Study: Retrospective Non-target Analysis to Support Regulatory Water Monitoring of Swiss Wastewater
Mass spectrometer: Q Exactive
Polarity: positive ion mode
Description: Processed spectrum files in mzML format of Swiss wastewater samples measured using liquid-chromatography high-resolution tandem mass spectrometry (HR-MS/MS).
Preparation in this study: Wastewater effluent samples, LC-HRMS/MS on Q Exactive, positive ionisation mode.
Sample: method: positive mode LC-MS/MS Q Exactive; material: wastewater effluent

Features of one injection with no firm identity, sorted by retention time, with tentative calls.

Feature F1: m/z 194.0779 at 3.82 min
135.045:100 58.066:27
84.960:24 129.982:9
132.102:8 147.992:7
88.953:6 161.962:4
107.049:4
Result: Fragments with one fitting formula: 58.066 C3H8N+.

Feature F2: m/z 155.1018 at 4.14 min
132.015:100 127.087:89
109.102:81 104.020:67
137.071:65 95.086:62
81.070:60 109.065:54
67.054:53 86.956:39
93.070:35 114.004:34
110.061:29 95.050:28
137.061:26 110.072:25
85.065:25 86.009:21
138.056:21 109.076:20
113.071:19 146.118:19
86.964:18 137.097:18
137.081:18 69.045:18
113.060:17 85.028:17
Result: No annotation.

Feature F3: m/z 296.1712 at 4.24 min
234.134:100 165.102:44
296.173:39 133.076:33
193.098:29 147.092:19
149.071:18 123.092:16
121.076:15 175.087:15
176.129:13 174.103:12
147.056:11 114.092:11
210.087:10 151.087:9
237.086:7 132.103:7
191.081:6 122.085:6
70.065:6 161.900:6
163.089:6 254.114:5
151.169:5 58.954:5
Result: Composition C12H26NO7+; not identified further. A better scan would help confirm this. Some main peaks are unassigned, so the spectrum may be mixed.

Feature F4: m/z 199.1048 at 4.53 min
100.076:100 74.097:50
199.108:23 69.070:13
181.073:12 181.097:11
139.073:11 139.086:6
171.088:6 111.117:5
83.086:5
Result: Fragments with one fitting formula: 100.076 C5H10NO+, 74.097 C4H12N+, 69.070 C5H9+.

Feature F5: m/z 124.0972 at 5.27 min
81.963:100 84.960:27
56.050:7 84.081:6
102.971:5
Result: No annotation.

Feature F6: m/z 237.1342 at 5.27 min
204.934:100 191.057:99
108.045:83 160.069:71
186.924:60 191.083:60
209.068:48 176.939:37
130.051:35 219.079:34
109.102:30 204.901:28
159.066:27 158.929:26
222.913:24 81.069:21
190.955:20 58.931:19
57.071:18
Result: Mass differences fit C6H12O6 to 57.071. Fragments with one fitting formula: 108.045 C6H6NO+, 57.071 C4H9+.

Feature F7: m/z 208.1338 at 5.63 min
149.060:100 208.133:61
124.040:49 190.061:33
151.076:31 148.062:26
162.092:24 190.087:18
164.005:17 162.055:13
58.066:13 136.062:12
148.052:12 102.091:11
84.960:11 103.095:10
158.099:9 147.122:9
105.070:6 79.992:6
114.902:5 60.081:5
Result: Composition C12H18NO2+; not identified further. A better scan would help confirm this.
Annotated peaks: 58.066 C3H8N+ | 60.081 C3H10N+ | 102.091 C5H12NO+ | 105.070 C8H9+ | 124.040 C6H6NO2+ loss of C6H12 | 148.052 C9H8O2+• | 149.060 C9H9O2+ loss of C3H9N | 151.076 C9H11O2+ loss of C3H7N | 162.092 C10H12NO+ loss of C2H6O | 208.133 C12H18NO2+ (precursor)

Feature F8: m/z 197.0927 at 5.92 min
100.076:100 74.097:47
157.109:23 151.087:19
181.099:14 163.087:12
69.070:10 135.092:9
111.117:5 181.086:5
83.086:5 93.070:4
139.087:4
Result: Mass differences fit CH2O2 to 151.087. Ranked ion formulas (unconfirmed): C9H13N2O3+, score 0.85. If right, neutral C9H12N2O3, [M+H]+. Assuming C9H13N2O3+: fragments: 151.087 C8H11N2O+, 139.087 C7H11N2O+, 135.092 C8H11N2+, 100.076 C5H10NO+, 93.070 C7H9+, 83.086 C6H11+, 69.070 C5H9+.

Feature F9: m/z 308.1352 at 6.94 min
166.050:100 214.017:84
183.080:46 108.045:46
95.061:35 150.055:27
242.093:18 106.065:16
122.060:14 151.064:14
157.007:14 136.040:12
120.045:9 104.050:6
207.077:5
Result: Fragments with one fitting formula: 108.045 C6H6NO+, 106.065 C7H8N+, 104.050 C7H6N+, 95.061 C5H7N2+.

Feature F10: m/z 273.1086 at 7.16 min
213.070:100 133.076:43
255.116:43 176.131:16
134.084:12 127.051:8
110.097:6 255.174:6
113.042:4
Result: Fragments with one fitting formula: 133.076 C8H9N2+, 127.051 C5H7N2O2+, 110.097 C7H12N+.

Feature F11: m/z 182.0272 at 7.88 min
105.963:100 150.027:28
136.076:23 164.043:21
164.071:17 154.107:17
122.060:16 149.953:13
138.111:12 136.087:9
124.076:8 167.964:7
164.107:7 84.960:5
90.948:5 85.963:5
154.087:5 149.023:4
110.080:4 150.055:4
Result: Reads as calcium adduct ion (CaC2H12N3O2S+).

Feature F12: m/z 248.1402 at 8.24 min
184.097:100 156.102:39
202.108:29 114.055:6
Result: Fragments with one fitting formula: 156.102 C8H14NO2+, 114.055 C5H8NO2+.

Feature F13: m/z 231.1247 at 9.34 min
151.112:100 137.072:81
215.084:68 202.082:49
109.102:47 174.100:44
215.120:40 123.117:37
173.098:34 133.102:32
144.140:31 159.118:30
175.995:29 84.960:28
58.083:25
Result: Fragments with one fitting formula: 159.118 C12H15+, 151.112 C10H15O+, 137.072 C7H9N2O+, 123.117 C9H15+, 109.102 C8H13+.

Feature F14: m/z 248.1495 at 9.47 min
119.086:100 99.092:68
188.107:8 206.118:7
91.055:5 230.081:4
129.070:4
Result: Fragments with one fitting formula: 99.092 C5H11N2+.

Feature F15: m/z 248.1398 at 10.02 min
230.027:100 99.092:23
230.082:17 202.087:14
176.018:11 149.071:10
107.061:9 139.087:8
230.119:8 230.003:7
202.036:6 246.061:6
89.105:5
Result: Composition C13H18N3O2+; not identified further. A better scan would help confirm this. Some main peaks are unassigned, so the spectrum may be mixed.

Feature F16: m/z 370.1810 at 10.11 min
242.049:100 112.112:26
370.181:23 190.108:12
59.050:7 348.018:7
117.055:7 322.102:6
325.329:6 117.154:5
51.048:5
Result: [M+H]+ of C17H27N3O4S, probably Amisulpride, CCN1CCCC1CNC(=O)c1cc(S(=O)(=O)CC)c(N)cc1OC.
Annotated peaks: 59.050 C3H7O+ | 112.112 C7H14N+ | 117.055 C5H9O3+ | 190.108 C8H16NO4+ | 242.049 C10H12NO4S+ | 370.181 C17H28N3O4S+ (precursor)
Ranked candidates for C17H27N3O4S [M+H]+: Amisulpride, CCN1CCCC1CNC(=O)c1cc(S(=O)(=O)CC)c(N)cc1OC 88% | not listed 12%

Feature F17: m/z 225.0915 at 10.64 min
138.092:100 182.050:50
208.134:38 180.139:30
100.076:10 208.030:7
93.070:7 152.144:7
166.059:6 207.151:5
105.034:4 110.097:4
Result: Fragments with one fitting formula: 100.076 C5H10NO+, 93.070 C7H9+.

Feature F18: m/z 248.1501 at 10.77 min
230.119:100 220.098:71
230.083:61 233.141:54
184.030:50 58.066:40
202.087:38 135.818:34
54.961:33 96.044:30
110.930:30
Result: Tentative composition C11H22NO5+. This spectrum alone may not be enough to confirm it.

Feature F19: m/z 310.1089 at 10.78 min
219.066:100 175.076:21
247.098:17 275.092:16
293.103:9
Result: Ranked ion formulas (unconfirmed): C15H17FNO5+, score 0.18.
